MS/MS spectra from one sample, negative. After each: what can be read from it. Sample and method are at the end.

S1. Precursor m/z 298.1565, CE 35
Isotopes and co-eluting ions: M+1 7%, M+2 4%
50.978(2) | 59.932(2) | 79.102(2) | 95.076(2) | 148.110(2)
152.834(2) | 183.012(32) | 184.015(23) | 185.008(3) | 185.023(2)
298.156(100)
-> Ion C16H25O3S-, likely [M-H]- of C16H26O3S; structure open. What was isolated is the M+1 isotope of that ion. Retention time: 10.9 min.

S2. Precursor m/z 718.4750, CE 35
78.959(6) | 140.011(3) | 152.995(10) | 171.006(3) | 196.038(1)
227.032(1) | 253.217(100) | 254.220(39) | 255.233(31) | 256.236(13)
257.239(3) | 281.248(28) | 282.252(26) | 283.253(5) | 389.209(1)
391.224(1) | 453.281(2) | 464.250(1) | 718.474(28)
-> Tentative composition C38H70O10P-. Retention time: 10.9 min.

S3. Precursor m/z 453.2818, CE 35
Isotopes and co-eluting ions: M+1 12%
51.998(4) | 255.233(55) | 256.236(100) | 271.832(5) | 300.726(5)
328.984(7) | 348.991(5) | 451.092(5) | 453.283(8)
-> Composition C21H43NO7P-; not identified further. What was isolated is the M+1 isotope of that ion. Retention time: 11.0 min.

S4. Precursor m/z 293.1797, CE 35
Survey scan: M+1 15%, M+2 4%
79.957(2) | 96.960(100) HO4S- | 221.154(1) | 293.179(88) C14H29O4S- (precursor)
-> Ion C14H29O4S-, likely [M-H]- of C14H30O4S; structure open. Retention time: 11.0 min.
Possible structures for C14H30O4S [M-H]- (probability): 0.30 Myristyl sulfate, CCCCCCCCCCCCCCOS(=O)(=O)O | 0.11 sodium-tetradecyl-sulfate, CCCCC(CC)CCC(CC(C)C)OS(=O)(=O)O | 0.59 not listed

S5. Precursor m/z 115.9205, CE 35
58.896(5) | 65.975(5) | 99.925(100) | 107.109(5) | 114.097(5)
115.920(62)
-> Likely inorganic or metal-containing ion. Retention time: 11.0 min.

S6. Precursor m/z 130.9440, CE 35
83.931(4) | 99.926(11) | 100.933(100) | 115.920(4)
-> Likely inorganic or metal-containing ion. Retention time: 11.0 min.

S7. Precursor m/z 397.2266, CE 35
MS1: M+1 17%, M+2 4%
52.061(2) | 55.898(2) | 63.008(2) CH3O3- | 64.079(2) | 78.999(2)
79.957(5) | 81.058(3) | 96.960(36) HO4S- | 355.783(2) | 397.226(100) C18H37O7S- (precursor)
-> Tentative composition C18H37O7S-. Likely class: Organic sulfuric acids and derivatives. Retention time: 11.0 min.
Possible structures for C18H38O7S [M-H]- (probability): 0.39 2-[2-(2-dodecoxyethoxy)ethoxy]ethyl hydrogen sulfate, CCCCCCCCCCCCOCCOCCOCCOS(=O)(=O)O | 0.04 1,1,2-triethoxydodecyl hydrogen sulfate, CCCCCCCCCCC(OCC)C(OCC)(OCC)OS(=O)(=O)O | 0.03 (1-dodecoxy-1,2-diethoxyethyl) hydrogen sulfate, CCCCCCCCCCCCOC(COCC)(OCC)OS(=O)(=O)O | 0.54 not listed

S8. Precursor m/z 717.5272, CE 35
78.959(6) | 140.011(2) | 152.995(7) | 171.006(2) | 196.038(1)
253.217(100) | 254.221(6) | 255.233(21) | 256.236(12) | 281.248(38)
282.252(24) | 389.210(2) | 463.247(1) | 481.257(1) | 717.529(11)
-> A weak lead: PE 34:1, C39H76NO8P, [M-H]-. What was isolated is the M+1 isotope of that ion. The spectrum may be mixed. Retention time: 11.0 min.

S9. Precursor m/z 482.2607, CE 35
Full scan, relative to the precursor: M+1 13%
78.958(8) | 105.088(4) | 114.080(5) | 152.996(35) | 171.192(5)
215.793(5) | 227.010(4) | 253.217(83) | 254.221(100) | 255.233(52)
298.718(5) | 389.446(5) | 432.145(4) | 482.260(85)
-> Tentative composition C22H42O9P-. Likely class: Glycerophospholipids. What was isolated is the M+1 isotope of that ion. Retention time: 11.0 min.

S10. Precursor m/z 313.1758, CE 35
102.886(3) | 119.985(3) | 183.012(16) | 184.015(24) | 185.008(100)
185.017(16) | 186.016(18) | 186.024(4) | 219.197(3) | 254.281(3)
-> Tentative composition C17H27O3S-. What was isolated is the M+2 isotope of that ion. The spectrum may be mixed. Retention time: 11.0 min.

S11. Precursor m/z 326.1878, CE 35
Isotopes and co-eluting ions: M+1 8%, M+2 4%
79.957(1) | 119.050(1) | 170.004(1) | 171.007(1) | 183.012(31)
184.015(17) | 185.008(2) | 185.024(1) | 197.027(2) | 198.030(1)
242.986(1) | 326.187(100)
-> Ion C18H29O3S-, likely [M-H]- of C18H30O3S; structure open. What was isolated is the M+1 isotope of that ion. Retention time: 11.0 min.

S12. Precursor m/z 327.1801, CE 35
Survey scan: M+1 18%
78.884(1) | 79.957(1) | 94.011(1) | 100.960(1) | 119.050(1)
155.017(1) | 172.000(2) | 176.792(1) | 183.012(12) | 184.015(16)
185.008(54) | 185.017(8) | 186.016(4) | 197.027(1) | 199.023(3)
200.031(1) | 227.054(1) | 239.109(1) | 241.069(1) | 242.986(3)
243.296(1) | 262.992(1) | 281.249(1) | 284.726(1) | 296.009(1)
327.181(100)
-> Tentative composition C18H29O3S-. What was isolated is the M+2 isotope of that ion. Retention time: 11.0 min.

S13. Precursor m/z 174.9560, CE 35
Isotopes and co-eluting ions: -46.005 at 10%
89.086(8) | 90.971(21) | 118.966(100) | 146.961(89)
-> Likely calcium adduct ion: CaC3H3O6-. Retention time: 11.0 min.

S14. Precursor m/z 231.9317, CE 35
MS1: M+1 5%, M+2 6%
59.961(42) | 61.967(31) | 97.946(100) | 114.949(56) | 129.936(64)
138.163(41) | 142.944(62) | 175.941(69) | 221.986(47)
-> Likely inorganic or metal-containing ion. Retention time: 11.0 min.

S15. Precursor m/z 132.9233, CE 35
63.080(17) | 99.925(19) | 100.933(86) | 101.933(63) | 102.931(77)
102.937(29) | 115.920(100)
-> Likely inorganic or metal-containing ion. Retention time: 11.0 min.

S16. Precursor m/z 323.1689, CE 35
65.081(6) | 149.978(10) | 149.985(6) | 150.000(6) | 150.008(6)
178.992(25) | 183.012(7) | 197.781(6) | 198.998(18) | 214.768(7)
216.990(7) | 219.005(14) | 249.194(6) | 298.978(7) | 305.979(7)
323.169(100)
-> Tentative composition C18H27O3S-. This scan alone may not settle the call. The spectrum may be mixed. Retention time: 11.0 min.

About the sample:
Organism: Vibrio cholerae
MS platform: Thermo Fusion Orbitrap
Strain: N16961 background
Method: rp neg
Material: bacterial cells
This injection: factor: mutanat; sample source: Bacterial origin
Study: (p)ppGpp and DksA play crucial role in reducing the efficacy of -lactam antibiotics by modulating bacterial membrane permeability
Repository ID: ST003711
